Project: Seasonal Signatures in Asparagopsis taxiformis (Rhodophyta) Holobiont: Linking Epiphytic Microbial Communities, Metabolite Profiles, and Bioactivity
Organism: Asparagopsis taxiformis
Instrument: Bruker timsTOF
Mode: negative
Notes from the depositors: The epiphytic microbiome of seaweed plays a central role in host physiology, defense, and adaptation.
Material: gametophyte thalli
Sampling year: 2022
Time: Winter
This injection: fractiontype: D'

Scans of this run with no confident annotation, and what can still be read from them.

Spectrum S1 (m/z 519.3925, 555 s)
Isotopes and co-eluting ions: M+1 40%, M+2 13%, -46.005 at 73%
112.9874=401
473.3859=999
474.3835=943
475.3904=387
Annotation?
Tentative composition C28H55O8-.
Peak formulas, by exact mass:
112.9874 C4HO4-
473.3859 C27H53O6- (loss of CH2O2)

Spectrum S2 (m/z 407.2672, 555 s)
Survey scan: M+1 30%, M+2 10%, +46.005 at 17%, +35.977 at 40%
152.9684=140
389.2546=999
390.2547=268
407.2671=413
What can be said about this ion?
The ion is C20H39O8-. A better scan would help confirm this.
Peak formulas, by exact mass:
152.9684 C2HO8-
389.2546 C20H37O7- (loss of H2O)
407.2671 C20H39O8- (precursor)

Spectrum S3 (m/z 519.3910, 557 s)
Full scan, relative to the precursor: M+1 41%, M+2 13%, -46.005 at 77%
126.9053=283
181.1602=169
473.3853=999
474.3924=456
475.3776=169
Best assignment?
Tentative composition C28H55O8-.
Peak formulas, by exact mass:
181.1602 C12H21O-
473.3853 C27H53O6- (loss of CH2O2)

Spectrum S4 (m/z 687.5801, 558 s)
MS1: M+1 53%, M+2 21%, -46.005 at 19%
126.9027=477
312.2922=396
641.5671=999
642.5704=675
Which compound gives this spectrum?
Tentative composition C40H79O8-. A better scan would help confirm this. Much of the strong signal is not assigned to this ion.

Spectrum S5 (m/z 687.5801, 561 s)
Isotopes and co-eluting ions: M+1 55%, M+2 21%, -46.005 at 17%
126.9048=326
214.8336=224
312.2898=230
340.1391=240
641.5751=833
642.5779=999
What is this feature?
Tentative composition C40H79O8-. A better scan would help confirm this.

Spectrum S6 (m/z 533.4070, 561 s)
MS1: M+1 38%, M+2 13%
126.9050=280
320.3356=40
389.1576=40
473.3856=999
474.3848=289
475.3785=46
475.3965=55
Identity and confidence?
Neutral losses: C2H4O2 to 473.3856. Candidate ion formulas, none certain: C30H53N4O4- (score 0.20, explains 60%).

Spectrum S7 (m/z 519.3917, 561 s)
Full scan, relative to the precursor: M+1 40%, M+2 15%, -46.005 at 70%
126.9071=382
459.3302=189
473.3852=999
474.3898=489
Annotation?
Tentative composition C28H55O8-.

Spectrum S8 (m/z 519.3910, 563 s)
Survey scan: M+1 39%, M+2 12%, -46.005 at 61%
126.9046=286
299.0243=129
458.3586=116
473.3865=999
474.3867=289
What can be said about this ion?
Tentative composition C28H55O8-.
Peak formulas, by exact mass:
473.3865 C27H53O6- (loss of CH2O2)

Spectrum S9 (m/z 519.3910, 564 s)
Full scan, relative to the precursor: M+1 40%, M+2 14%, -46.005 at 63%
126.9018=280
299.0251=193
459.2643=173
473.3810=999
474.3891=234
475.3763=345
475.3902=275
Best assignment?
Tentative composition C28H55O8-. A better scan would help confirm this. Much of the strong signal is not assigned to this ion.

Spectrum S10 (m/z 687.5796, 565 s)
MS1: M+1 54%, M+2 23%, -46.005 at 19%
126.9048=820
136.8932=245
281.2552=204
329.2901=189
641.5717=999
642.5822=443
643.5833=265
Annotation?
Tentative composition C40H79O8-. A better scan would help confirm this.

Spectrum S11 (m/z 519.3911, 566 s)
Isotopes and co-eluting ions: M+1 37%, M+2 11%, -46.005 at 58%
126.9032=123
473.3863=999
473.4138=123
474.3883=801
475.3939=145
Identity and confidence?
The ion is C28H55O8-. A better scan would help confirm this.

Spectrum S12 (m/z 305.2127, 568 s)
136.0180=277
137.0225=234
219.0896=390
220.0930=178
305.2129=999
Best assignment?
Tentative composition C19H29O3-. A better scan would help confirm this. The spectrum may be mixed.

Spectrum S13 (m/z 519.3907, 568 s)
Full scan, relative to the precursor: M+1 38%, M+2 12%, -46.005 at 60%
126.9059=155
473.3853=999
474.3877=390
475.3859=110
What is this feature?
Tentative composition C28H55O8-. A better scan would help confirm this.
Peak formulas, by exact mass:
473.3853 C27H53O6- (loss of CH2O2)

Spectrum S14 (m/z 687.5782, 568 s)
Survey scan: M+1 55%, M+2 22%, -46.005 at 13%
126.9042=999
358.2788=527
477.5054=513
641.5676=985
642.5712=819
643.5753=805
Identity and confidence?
Reads as inorganic or metal-containing ion.

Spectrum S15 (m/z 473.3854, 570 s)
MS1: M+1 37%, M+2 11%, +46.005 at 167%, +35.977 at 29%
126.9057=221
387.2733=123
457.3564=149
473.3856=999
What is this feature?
Tentative composition C27H53O6-. This ion alone may not settle the call.

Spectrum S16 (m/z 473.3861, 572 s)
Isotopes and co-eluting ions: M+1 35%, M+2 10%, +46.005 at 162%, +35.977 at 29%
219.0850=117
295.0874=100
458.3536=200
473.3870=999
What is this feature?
Tentative composition C27H53O6-. This ion alone may not settle the call.

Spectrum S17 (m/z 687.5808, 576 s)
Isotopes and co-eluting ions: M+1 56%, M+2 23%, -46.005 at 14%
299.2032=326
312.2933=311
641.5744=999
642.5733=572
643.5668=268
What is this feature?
Reads as inorganic or metal-containing ion.

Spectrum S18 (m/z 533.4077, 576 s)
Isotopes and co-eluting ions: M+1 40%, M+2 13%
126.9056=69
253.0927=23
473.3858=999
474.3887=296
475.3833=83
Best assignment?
Neutral losses: C2H4O2 to 473.3858. Candidate ion formulas, none certain: C29H57O8- (score 0.19, explains 51%).

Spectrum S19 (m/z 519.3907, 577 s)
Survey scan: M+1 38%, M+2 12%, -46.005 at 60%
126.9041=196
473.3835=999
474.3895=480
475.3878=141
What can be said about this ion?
The ion is C28H55O8-. A better scan would help confirm this.
Peak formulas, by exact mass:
473.3835 C27H53O6- (loss of CH2O2)

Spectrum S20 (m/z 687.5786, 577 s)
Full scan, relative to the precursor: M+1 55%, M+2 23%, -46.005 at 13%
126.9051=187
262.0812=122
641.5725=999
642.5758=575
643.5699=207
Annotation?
Tentative composition C40H79O8-. A better scan would help confirm this.

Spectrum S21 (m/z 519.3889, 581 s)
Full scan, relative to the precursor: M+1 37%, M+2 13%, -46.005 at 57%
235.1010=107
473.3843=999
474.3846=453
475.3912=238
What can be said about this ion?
The ion is C28H55O8-. A better scan would help confirm this.
Peak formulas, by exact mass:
473.3843 C27H53O6- (loss of CH2O2)

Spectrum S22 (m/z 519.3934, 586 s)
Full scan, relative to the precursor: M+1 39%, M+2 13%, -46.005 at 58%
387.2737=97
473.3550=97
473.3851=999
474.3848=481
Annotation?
Tentative composition C28H55O8-.
Peak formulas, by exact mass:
473.3851 C27H53O6- (loss of CH2O2)

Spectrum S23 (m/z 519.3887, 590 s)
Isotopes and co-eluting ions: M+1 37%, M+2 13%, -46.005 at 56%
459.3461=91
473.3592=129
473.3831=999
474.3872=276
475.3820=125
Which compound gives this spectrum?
The ion is C28H55O8-. A better scan would help confirm this.
Peak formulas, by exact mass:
473.3831 C27H53O6- (loss of CH2O2)

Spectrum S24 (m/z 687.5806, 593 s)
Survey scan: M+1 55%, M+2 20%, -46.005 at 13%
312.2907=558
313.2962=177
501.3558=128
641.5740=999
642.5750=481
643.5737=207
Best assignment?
Reads as inorganic or metal-containing ion.

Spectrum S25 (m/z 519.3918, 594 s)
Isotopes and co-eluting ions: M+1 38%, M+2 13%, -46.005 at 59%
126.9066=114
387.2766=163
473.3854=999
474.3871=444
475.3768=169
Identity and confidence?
Tentative composition C28H55O8-. A better scan would help confirm this.
Peak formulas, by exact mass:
387.2766 C21H39O6-
473.3854 C27H53O6- (loss of CH2O2)

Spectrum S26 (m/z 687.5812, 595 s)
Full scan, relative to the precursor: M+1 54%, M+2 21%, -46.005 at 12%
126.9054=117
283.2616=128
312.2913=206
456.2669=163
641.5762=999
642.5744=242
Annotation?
Tentative composition C40H79O8-. A better scan would help confirm this.

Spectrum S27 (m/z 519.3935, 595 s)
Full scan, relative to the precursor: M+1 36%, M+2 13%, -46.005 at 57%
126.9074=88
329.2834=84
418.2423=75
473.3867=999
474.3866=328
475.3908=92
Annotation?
Tentative composition C34H51N2O2-. A better scan would help confirm this.

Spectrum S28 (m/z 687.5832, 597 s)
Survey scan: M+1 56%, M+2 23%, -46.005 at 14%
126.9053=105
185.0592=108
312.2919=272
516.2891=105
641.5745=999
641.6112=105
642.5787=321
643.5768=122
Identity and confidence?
Reads as inorganic or metal-containing ion.

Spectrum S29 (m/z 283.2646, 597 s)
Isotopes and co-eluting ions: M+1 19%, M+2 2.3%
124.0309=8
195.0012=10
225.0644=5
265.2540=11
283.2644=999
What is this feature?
Ion C18H35O2-, likely [M-H]- of C18H36O2; structure open.

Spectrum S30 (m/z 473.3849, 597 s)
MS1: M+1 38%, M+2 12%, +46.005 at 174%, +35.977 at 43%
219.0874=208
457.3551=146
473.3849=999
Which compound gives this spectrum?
Tentative composition C27H53O6-. This ion alone may not settle the call.
Peak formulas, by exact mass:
219.0874 C9H15O6-
457.3551 C26H49O6- (loss of CH4)
473.3849 C27H53O6- (precursor)
